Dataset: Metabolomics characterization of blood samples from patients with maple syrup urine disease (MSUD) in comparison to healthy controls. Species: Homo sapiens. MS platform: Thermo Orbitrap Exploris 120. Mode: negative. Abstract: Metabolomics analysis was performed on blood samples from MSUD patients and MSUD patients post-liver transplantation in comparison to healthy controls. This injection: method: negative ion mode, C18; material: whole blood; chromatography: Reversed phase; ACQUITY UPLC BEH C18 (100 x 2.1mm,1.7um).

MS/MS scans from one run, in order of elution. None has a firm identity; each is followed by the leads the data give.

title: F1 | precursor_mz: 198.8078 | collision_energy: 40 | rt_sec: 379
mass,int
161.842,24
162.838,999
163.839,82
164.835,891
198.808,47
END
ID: Likely inorganic or metal-containing ion.

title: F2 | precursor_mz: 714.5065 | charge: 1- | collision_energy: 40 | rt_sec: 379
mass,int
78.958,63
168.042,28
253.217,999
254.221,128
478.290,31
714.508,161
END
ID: The ion is C39H73NO8P-. Another ion of the same compound would help confirm this.

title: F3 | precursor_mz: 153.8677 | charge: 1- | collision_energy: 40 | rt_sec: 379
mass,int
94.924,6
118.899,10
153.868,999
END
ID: Likely inorganic or metal-containing ion. A better scan would help confirm this.
